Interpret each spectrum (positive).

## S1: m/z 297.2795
{67.0553, 10.7} C5H7+
{69.0704, 35.1} C5H9+
{79.0547, 27.1} C6H7+
{81.0704, 37.8} C6H9+
{83.0501, 10.7} C5H7O+
{83.0860, 56.1} C6H11+
{85.1021, 6.2} C6H13+
{91.0544, 12.8} C7H7+
{93.0699, 70.1} C7H9+
{95.0857, 62.9} C7H11+
{97.0648, 51.9} C6H9O+
{97.1011, 56.1} C7H13+
{98.1045, 5.8}
{107.0853, 72.1} C8H11+
{108.0882, 8.4}
{109.1009, 45.9} C8H13+
{111.0803, 35.3} C7H11O+
{111.1169, 18.2} C8H15+
{121.1012, 77.7} C9H13+
{122.1057, 5.6}
{123.1160, 11.9} C9H15+
{125.0963, 18.5} C8H13O+
{135.1167, 100.0} C10H15+
{136.1200, 10.5}
{137.1331, 6.7} C10H17+
{139.1116, 15.4} C9H15O+
{149.1326, 52.5} C11H17+
{150.1364, 5.6}
{153.1272, 9.6} C10H17O+
{163.1479, 28.9} C12H19+
{167.1427, 9.3} C11H19O+
{177.1645, 18.0}
{191.1797, 9.6}
{205.1945, 7.1}
{247.2422, 28.8} C18H31+
{265.2525, 15.6} C18H33O+
Interpretation: Ion C19H37O2+, likely [M+H]+ of C19H36O2; structure open. Class: Fatty Acyls. Estimated probability 0.83. RT = 406 s

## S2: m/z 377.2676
{95.0505, 3.4}
{113.0597, 14.8} C6H9O2+
{125.0223, 16.5}
{193.0844, 3.7} C9H14NaO3+
{295.2635, 13.0} C19H35O2+
{334.1733, 4.9}
{377.2677, 100.0} C21H38NaO4+ precursor
Interpretation: Tentative composition C21H38NaO4+. Estimated probability 0.56. RT = 408 s.
Possible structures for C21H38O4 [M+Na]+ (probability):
CCCCCCC=CCCCCCCCC(=O)CC(O)COC(C)=O (in silico), p=0.13
none of these, p=0.87

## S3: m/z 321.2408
{67.0552, 7.3} C5H7+
{79.0544, 10.5} C6H7+
{81.0704, 12.6} C6H9+
{87.0443, 3.1}
{91.0545, 10.0} C7H7+
{93.0700, 15.2} C7H9+
{95.0494, 47.5} C6H7O+
{95.0855, 15.8} C7H11+
{96.0524, 4.3}
{105.0700, 11.2} C8H9+
{107.0853, 7.1} C8H11+
{109.1008, 10.3} C8H13+
{113.0596, 100.0} C6H9O2+
{114.0631, 8.4}
{117.0703, 5.8} C9H9+
{119.0854, 10.4} C9H11+
{121.1011, 11.3} C9H13+
{123.1160, 3.3}
{131.0858, 7.6} C10H11+
{133.1015, 10.6} C10H13+
{135.1167, 8.6} C10H15+
{139.0761, 5.1} C8H11O2+
{145.1017, 8.4} C11H13+
{147.1170, 5.3} C11H15+
{149.1335, 3.1}
{159.1176, 4.1} C12H15+
{161.1317, 3.9}
{165.0914, 4.1} C10H13O2+
{175.1478, 3.5}
{185.1328, 3.1}
{321.2413, 20.4} C20H33O3+ precursor
Interpretation: Tentative composition C20H33O3+. Estimated probability 0.80. RT = 374 s

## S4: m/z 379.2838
{67.0550, 8.6} C5H7+
{79.0554, 12.2}
{81.0352, 9.0}
{81.0695, 7.4} C6H9+
{82.0751, 5.7}
{91.0525, 5.7}
{93.0698, 11.4} C7H9+
{95.0499, 43.8} C6H7O+
{95.0862, 18.1} C7H11+
{105.0688, 11.8}
{107.0491, 5.3} C7H7O+
{107.0848, 5.3} C8H11+
{109.1030, 9.9}
{113.0599, 100.0} C6H9O2+
{117.0705, 4.7} C9H9+
{119.0847, 9.3} C9H11+
{121.1015, 22.8} C9H13+
{122.1020, 4.1}
{131.0856, 4.3} C10H11+
{133.1025, 12.0}
{135.0814, 6.3} C9H11O+
{135.1161, 16.2} C10H15+
{139.0736, 6.7}
{145.0994, 10.5}
{147.1144, 8.5}
{149.1354, 7.6}
{153.0917, 5.8} C9H13O2+
{161.1339, 6.4}
{171.1155, 6.0}
{175.1503, 4.3}
{219.2172, 7.0}
{220.2158, 5.9}
{223.1666, 4.2}
{301.2540, 7.7} C21H33O+
{377.2699, 9.0}
{379.2847, 17.8} C23H39O4+ precursor
Interpretation: Tentative composition C23H39O4+. Estimated probability 0.71. RT = 398 s.
Possible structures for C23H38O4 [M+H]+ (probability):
Persenone A, CCCCCC=CCC=CCCCCCC=CC(=O)CC(O)COC(C)=O, p=0.49
none of these, p=0.51

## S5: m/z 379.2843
{67.0545, 7.3} C5H7+
{79.0546, 8.9} C6H7+
{81.0702, 11.2} C6H9+
{91.0550, 8.4} C7H7+
{93.0694, 13.5} C7H9+
{95.0493, 67.2} C6H7O+
{95.0860, 14.0} C7H11+
{105.0697, 8.1} C8H9+
{107.0503, 8.9}
{107.0843, 12.9}
{109.1021, 7.6} C8H13+
{113.0593, 100.0} C6H9O2+
{114.0644, 13.1}
{119.0844, 9.3}
{121.0639, 6.0} C8H9O+
{121.1021, 19.2} C9H13+
{131.0855, 18.3} C10H11+
{133.1018, 14.2} C10H13+
{135.0789, 4.8}
{135.1171, 22.5} C10H15+
{137.1322, 6.0} C10H17+
{145.0996, 7.5}
{147.1159, 15.1} C11H15+
{149.0959, 7.4} C10H13O+
{149.1350, 6.5}
{153.0910, 7.1} C9H13O2+
{159.1176, 9.6} C12H15+
{163.1471, 6.7}
{165.1252, 4.8}
{173.1341, 5.3}
{205.1618, 5.9}
{219.2105, 9.3} C16H27+
{283.2418, 5.5} C21H31+
{301.2547, 8.1}
{319.2652, 10.7} C21H35O2+
{379.2821, 17.8} C23H39O4+ precursor
Interpretation: Ion C23H39O4+, likely [M+H]+ of C23H38O4; structure open. Estimated probability 0.70. RT = 395 s.
Possible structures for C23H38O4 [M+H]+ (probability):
Persenone A, CCCCCC=CCC=CCCCCCC=CC(=O)CC(O)COC(C)=O, p=0.49
none of these, p=0.51

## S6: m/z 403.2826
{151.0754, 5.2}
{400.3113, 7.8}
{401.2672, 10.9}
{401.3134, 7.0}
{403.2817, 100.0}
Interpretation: Tentative composition C23H40NaO4+. A better scan would help confirm this. RT = 390 s

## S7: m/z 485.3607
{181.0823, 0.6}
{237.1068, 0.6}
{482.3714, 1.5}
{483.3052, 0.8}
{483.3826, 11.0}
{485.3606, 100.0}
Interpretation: Composition C29H50NaO4+; not identified further. This ion alone may not settle the call. RT = 410 s

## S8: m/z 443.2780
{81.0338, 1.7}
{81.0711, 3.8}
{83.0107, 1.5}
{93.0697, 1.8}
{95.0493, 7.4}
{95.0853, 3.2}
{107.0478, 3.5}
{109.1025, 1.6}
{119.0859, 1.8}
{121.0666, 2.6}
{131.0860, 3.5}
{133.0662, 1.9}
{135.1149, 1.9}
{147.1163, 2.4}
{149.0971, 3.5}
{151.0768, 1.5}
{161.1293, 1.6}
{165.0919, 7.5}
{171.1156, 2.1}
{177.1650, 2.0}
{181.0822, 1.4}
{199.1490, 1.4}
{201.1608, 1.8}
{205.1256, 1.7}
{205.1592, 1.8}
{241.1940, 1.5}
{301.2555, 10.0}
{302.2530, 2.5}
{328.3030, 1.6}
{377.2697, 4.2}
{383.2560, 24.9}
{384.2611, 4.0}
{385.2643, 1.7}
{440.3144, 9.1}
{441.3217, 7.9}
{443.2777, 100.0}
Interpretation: Neutral losses: C2H4O2 to 383.2560. Fragments with one fitting formula: 165.0919 C10H13O2+, 149.0971 C10H13O+, 147.1163 C11H15+, 131.0860 C10H11+, 119.0859 C9H11+, 95.0853 C7H11+, 93.0697 C7H9+, 81.0338 C5H5O+. RT = 418 s

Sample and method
Organism or sample type: Homo sapiens
Instrument: maXis
Sample: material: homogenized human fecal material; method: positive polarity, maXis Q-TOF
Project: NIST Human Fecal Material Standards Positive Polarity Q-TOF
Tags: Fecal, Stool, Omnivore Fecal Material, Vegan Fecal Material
